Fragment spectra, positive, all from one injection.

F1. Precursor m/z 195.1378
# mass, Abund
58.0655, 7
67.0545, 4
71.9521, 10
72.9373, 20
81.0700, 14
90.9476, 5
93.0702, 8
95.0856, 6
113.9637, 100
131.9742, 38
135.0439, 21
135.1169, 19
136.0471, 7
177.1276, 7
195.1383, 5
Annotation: Ion C12H19O2+, likely [M+H]+ of C12H18O2; structure open. Some main peaks are unassigned, so the spectrum may be mixed. Observed at 5.4 min.

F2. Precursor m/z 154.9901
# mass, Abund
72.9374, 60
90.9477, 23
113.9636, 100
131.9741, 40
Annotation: Likely inorganic or metal-containing ion. (p = 0.80). Observed at 5.3 min.

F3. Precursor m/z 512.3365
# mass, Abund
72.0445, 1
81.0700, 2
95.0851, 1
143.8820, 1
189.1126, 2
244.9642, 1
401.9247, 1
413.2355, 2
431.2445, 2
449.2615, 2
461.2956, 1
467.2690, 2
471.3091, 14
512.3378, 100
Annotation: Tentative composition C31H46NO5+. This ion alone may not settle the call. (p = 0.63). Observed at 5.2 min.
Annotated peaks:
- 512.3378 = precursor
- 471.3091 = C29H43O5+
- 189.1126 = C9H17O4+
- 95.0851 = C7H11+
- 81.0700 = C6H9+
- 72.0445 = C3H6NO+

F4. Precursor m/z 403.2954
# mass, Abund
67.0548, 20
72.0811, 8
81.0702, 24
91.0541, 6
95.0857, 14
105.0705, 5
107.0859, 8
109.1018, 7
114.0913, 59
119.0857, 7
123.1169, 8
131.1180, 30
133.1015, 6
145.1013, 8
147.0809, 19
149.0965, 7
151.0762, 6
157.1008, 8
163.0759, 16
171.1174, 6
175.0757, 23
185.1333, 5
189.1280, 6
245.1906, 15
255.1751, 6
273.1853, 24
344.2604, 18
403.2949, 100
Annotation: Tentative composition C24H39N2O3+. (p = 0.52). Observed at 5.3 min.
Annotated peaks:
- 403.2949 = precursor
- 273.1853 = C18H25O2+
- 255.1751 = C18H23O+
- 245.1906 = C17H25O+
- 189.1280 = C13H17O+
- 185.1333 = C14H17+
- 175.0757 = C11H11O2+
- 171.1174 = C13H15+
- 163.0759 = C10H11O2+
- 157.1008 = C12H13+
- 151.0762 = C9H11O2+
- 149.0965 = C10H13O+
- 147.0809 = C10H11O+
- 145.1013 = C11H13+
- 133.1015 = C10H13+
- 131.1180 = C6H15N2O+
- 123.1169 = C9H15+
- 119.0857 = C9H11+
- 114.0913 = C6H12NO+
- 109.1018 = C8H13+
- 107.0859 = C8H11+
- 105.0705 = C8H9+
- 95.0857 = C7H11+
- 91.0541 = C7H7+
- 81.0702 = C6H9+
- 72.0811 = C4H10N+
- 67.0548 = C5H7+

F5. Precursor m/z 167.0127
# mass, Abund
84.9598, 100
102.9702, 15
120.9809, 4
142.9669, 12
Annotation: Likely inorganic or metal-containing ion. (p = 0.80). Observed at 5.5 min.

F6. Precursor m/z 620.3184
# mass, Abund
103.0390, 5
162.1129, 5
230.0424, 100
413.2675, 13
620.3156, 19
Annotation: Tentative composition C29H51NO11P+. This ion alone may not settle the call. (p = 0.59). Observed at 5.6 min.
Annotated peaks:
- 620.3156 = precursor
- 230.0424 = C5H13NO7P+
- 162.1129 = C7H16NO3+
- 103.0390 = C4H7O3+

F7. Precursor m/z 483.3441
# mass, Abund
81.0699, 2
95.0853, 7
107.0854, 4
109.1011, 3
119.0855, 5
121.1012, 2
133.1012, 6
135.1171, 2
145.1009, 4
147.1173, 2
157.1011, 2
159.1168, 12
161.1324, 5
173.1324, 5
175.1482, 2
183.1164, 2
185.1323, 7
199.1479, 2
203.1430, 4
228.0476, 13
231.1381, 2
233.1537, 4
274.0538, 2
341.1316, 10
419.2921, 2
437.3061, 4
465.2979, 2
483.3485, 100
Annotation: Tentative composition C31H47O4+. A better scan would help confirm this. (p = 0.77). Observed at 5.5 min.
Annotated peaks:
- 483.3485 = precursor
- 437.3061 = C29H41O3+
- 233.1537 = C15H21O2+
- 231.1381 = C15H19O2+
- 203.1430 = C14H19O+
- 199.1479 = C15H19+
- 185.1323 = C14H17+
- 183.1164 = C14H15+
- 175.1482 = C13H19+
- 173.1324 = C13H17+
- 161.1324 = C12H17+
- 159.1168 = C12H15+
- 157.1011 = C12H13+
- 147.1173 = C11H15+
- 145.1009 = C11H13+
- 135.1171 = C10H15+
- 133.1012 = C10H13+
- 121.1012 = C9H13+
- 119.0855 = C9H11+
- 109.1011 = C8H13+
- 107.0854 = C8H11+
- 95.0853 = C7H11+
- 81.0699 = C6H9+

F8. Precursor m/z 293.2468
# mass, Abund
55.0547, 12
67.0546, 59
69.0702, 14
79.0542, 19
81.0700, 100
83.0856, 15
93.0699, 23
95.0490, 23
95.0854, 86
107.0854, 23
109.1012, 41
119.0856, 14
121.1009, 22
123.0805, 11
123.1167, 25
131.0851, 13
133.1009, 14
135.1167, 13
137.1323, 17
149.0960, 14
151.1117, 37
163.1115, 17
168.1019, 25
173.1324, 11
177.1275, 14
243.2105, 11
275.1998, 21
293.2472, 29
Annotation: Tentatively the lipid FA 18:3 methyl ester (C19H32O2, [M+H]+). (p = 0.83). Observed at 5.3 min.
Annotated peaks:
- 293.2472 = precursor
- 243.2105 = C18H27+
- 177.1275 = C12H17O+
- 163.1115 = C11H15O+
- 151.1117 = C10H15O+
- 149.0960 = C10H13O+
- 137.1323 = C10H17+
- 135.1167 = C10H15+
- 133.1009 = C10H13+
- 131.0851 = C10H11+
- 123.1167 = C9H15+
- 123.0805 = C8H11O+
- 121.1009 = C9H13+
- 119.0856 = C9H11+
- 109.1012 = C8H13+
- 107.0854 = C8H11+
- 95.0854 = C7H11+
- 95.0490 = C6H7O+
- 93.0699 = C7H9+
- 83.0856 = C6H11+
- 81.0700 = C6H9+
- 79.0542 = C6H7+
- 69.0702 = C5H9+
- 67.0546 = C5H7+
- 55.0547 = C4H7+

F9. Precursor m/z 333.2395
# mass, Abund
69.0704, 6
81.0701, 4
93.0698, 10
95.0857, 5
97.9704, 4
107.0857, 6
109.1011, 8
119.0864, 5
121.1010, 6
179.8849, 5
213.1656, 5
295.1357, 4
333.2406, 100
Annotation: [M+Na]+ of C19H34O3; probably S-Methoprene, COC(C)(C)CCCC(C)CC=CC(C)=CC(=O)OC(C)C or a near isomer. A better scan would help confirm this. (p = 0.76). Observed at 5.4 min.
Possible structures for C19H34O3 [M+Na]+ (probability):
- S-Methoprene, COC(C)(C)CCCC(C)CC=CC(C)=CC(=O)OC(C)C (0.39)
- other (0.61)
Annotated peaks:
- 333.2406 = precursor
- 121.1010 = C9H13+
- 119.0864 = C9H11+
- 109.1011 = C8H13+
- 107.0857 = C8H11+
- 95.0857 = C7H11+
- 93.0698 = C7H9+
- 81.0701 = C6H9+
- 69.0704 = C5H9+

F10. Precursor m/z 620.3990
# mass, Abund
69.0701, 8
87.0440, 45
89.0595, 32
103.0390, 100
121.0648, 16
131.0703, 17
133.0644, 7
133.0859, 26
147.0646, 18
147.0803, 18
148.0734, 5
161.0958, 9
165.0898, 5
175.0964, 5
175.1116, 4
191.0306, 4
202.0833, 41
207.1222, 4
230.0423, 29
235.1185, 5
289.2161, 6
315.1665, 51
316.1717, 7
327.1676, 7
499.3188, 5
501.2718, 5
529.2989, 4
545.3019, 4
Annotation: Tentative composition C31H58NO11+. (p = 0.73). Observed at 5.3 min.
Annotated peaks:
- 315.1665 = C15H25NO6+•
- 289.2161 = C19H29O2+
- 235.1185 = C10H19O6+
- 230.0423 = C9H10O7+•
- 207.1222 = C9H19O5+
- 175.1116 = C12H15O+
- 175.0964 = C8H15O4+
- 161.0958 = C11H13O+
- 147.0803 = C10H11O+
- 147.0646 = C6H11O4+
- 133.0859 = C6H13O3+
- 133.0644 = C9H9O+
- 131.0703 = C6H11O3+
- 121.0648 = C8H9O+
- 103.0390 = C4H7O3+
- 89.0595 = C4H9O2+
- 87.0440 = C4H7O2+
- 69.0701 = C5H9+

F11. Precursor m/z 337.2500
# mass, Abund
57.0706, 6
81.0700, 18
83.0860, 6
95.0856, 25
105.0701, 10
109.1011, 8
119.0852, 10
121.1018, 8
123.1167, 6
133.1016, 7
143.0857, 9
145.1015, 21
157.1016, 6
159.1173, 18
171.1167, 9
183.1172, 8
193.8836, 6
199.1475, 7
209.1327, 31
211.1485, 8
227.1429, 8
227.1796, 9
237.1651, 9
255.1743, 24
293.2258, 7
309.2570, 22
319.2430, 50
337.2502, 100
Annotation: Fragments with one fitting formula: 171.1167 C13H15+, 159.1173 C12H15+, 157.1016 C12H13+, 145.1015 C11H13+, 143.0857 C11H11+, 133.1016 C10H13+, 123.1167 C9H15+, 121.1018 C9H13+, 119.0852 C9H11+, 109.1011 C8H13+, 105.0701 C8H9+, 95.0856 C7H11+, 83.0860 C6H11+, 81.0700 C6H9+. Observed at 5.5 min.

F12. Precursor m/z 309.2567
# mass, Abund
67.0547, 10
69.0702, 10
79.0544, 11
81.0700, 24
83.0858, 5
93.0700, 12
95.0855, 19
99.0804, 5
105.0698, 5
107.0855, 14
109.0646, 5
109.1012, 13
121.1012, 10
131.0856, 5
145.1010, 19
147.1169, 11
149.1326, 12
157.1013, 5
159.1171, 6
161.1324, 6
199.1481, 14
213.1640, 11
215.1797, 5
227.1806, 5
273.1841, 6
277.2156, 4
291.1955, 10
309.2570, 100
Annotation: Tentative composition C23H33+. A better scan would help confirm this. (p = 0.75). Observed at 5.2 min.
Annotated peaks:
- 309.2570 = precursor
- 215.1797 = C16H23+
- 213.1640 = C16H21+
- 199.1481 = C15H19+
- 161.1324 = C12H17+
- 159.1171 = C12H15+
- 157.1013 = C12H13+
- 149.1326 = C11H17+
- 147.1169 = C11H15+
- 145.1010 = C11H13+
- 131.0856 = C10H11+
- 121.1012 = C9H13+
- 109.1012 = C8H13+
- 107.0855 = C8H11+
- 105.0698 = C8H9+
- 95.0855 = C7H11+
- 93.0700 = C7H9+
- 83.0858 = C6H11+
- 81.0700 = C6H9+
- 79.0544 = C6H7+
- 69.0702 = C5H9+
- 67.0547 = C5H7+

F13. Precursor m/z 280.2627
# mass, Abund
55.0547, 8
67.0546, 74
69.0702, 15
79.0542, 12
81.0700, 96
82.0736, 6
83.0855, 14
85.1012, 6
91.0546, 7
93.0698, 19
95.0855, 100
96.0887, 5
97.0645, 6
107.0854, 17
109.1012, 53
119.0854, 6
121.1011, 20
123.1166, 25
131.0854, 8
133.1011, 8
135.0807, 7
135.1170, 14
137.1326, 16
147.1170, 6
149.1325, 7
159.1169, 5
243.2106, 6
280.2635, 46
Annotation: Tentatively the lipid SPB 18:2;O2 (C18H35NO2, [M+H-H2O]+). (p = 0.63). Observed at 5.5 min.
Annotated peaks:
- 280.2635 = precursor
- 149.1325 = C11H17+
- 147.1170 = C11H15+
- 137.1326 = C10H17+
- 135.1170 = C10H15+
- 135.0807 = C9H11O+
- 133.1011 = C10H13+
- 131.0854 = C10H11+
- 123.1166 = C9H15+
- 121.1011 = C9H13+
- 119.0854 = C9H11+
- 109.1012 = C8H13+
- 107.0854 = C8H11+
- 97.0645 = C6H9O+
- 95.0855 = C7H11+
- 93.0698 = C7H9+
- 91.0546 = C7H7+
- 85.1012 = C6H13+
- 83.0855 = C6H11+
- 81.0700 = C6H9+
- 79.0542 = C6H7+
- 69.0702 = C5H9+
- 67.0546 = C5H7+
- 55.0547 = C4H7+

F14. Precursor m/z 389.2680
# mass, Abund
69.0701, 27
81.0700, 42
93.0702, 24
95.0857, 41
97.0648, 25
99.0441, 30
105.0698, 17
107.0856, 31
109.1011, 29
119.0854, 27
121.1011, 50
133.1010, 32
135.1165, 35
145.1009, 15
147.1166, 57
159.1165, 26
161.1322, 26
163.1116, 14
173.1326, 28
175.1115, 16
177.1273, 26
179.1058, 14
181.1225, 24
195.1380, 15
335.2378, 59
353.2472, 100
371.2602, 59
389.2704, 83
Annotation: Composition C24H37O4+; not identified further. Class: Steroids and steroid derivatives. (p = 1.00). Observed at 5.2 min.
Possible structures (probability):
- CC(CCC(=O)O)C1CCC2C3C(=O)C(O)C4CC(O)CCC4(C)C3CCC12C as [M+H-H2O]+ (0.30)
- 9(11),(5beta)-Cholenic acid-3alpha-ol-12-one, CC(CCC(=O)O)C1CCC2C3CCC4CC(O)CCC4(C)C3=CC(=O)C12C as [M+H]+ (0.07)
- 3beta-Hydroxy-11-oxo-5beta-chol-8-en-24-oic Acid, CC(CCC(=O)O)C1CCC2C3=C(C(=O)CC21C)C1(C)CCC(O)CC1CC3 as [M+H]+ (0.05)
- 3,6-Diketocholanic acid, CC(CCC(=O)O)C1CCC2C3CC(=O)C4CC(=O)CCC4(C)C3CCC12C as [M+H]+ (0.04)
- other (0.54)
Annotated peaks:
- 389.2704 = precursor
- 353.2472 = C24H33O2+
- 335.2378 = C24H31O+
- 195.1380 = C12H19O2+
- 181.1225 = C11H17O2+
- 179.1058 = C11H15O2+
- 177.1273 = C12H17O+
- 175.1115 = C12H15O+
- 173.1326 = C13H17+
- 163.1116 = C11H15O+
- 161.1322 = C12H17+
- 159.1165 = C12H15+
- 147.1166 = C11H15+
- 145.1009 = C11H13+
- 135.1165 = C10H15+
- 133.1010 = C10H13+
- 121.1011 = C9H13+
- 119.0854 = C9H11+
- 109.1011 = C8H13+
- 107.0856 = C8H11+
- 105.0698 = C8H9+
- 99.0441 = C5H7O2+
- 97.0648 = C6H9O+
- 95.0857 = C7H11+
- 93.0702 = C7H9+
- 81.0700 = C6H9+
- 69.0701 = C5H9+

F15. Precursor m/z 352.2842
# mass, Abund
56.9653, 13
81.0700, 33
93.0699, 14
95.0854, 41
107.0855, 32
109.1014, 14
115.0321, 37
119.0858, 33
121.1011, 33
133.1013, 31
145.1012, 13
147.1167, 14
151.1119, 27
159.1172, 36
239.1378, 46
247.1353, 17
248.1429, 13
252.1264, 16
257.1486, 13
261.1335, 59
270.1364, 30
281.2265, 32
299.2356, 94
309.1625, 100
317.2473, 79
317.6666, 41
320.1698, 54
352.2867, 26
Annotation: Ion C21H38NO3+, likely [M+NH4]+ of C21H34O3; structure open. Class: Steroids and steroid derivatives. (p = 0.91). Observed at 5.4 min.
Possible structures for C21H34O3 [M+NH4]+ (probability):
- CC(=O)C1CCC2C3CC(O)C4CC(O)CCC4(C)C3CCC12C (0.27)
- 5alpha-pregnan-3alpha,11beta-diol-20-one, CC(=O)C1CCC2C3CCC4CC(O)CCC4(C)C3C(O)CC12C (0.20)
- 3alpha,12alpha-Dihydroxy-5beta-pregnan-20-one, CC(=O)C1CCC2C3CCC4CC(O)CCC4(C)C3CC(O)C12C (0.10)
- CC(=O)C1CCC2C3CCC4CC(O)(O)CCC4(C)C3CCC12C (0.09)
- CC(=O)C1(O)CCC2C3CCC4CC(O)CCC4(C)C3CCC21C (0.07)
- other (0.27)
Annotated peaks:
- 352.2867 = precursor
- 317.2473 = C21H33O2+
- 299.2356 = C21H31O+
- 281.2265 = C21H29+
- 159.1172 = C12H15+
- 151.1119 = C10H15O+
- 147.1167 = C11H15+
- 145.1012 = C11H13+
- 133.1013 = C10H13+
- 121.1011 = C9H13+
- 119.0858 = C9H11+
- 109.1014 = C8H13+
- 107.0855 = C8H11+
- 95.0854 = C7H11+
- 93.0699 = C7H9+
- 81.0700 = C6H9+

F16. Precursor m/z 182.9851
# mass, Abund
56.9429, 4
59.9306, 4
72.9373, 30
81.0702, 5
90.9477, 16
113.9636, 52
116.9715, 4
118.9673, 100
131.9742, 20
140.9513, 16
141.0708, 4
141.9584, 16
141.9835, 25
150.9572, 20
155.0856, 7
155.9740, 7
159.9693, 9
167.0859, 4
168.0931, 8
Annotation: Likely inorganic or metal-containing ion. (p = 0.80). Observed at 5.5 min.

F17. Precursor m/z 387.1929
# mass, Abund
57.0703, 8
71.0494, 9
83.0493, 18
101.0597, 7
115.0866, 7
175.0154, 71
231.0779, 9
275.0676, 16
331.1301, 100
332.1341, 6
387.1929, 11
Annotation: Tentative composition C21H27N2O5+. (p = 0.75). Observed at 5.5 min.
Annotated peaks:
- 387.1929 = precursor
- 331.1301 = C17H19N2O5+
- 115.0866 = C5H11N2O+
- 101.0597 = C5H9O2+
- 83.0493 = C5H7O+
- 71.0494 = C4H7O+
- 57.0703 = C4H9+

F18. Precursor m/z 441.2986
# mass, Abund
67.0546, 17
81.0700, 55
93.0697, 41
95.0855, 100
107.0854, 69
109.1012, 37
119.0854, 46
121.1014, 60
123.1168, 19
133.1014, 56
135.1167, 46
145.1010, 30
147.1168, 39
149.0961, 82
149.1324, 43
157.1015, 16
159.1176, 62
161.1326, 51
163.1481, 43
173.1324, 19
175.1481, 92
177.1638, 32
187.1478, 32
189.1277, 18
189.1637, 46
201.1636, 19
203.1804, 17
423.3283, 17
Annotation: Fragments with one fitting formula: 173.1324 C13H17+, 163.1481 C12H19+, 161.1326 C12H17+, 157.1015 C12H13+, 149.1324 C11H17+, 149.0961 C10H13O+, 147.1168 C11H15+, 145.1010 C11H13+, 135.1167 C10H15+, 133.1014 C10H13+, 123.1168 C9H15+, 121.1014 C9H13+, 119.0854 C9H11+, 109.1012 C8H13+, 107.0854 C8H11+, 95.0855 C7H11+, 93.0697 C7H9+, 81.0700 C6H9+, 67.0546 C5H7+. Observed at 5.3 min.

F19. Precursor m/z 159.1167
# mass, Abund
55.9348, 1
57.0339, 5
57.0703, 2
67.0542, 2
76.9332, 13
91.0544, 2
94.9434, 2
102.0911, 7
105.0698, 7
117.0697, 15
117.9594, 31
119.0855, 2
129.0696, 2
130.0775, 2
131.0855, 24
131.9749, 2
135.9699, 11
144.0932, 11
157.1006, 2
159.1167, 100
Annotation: Composition C12H15+; not identified further. Observed at 5.3 min.

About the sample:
Sample origin: Mus musculus
Mass spectrometer: Q Exactive
Sample: material: stool; time: surgery; extract: methanol-water (1:1); sleep: ad libitum; strain: C57BL/6N; treatment: BBS (control); latitude and longitude as deposited: 42.06 N, 87.67 W; method: C18 reverse phase, positive mode, Q Exactive
Title: ONR Primary - Stool
Keywords: sleep, GNPS, ONR, Stool, Metabolomics
Accession: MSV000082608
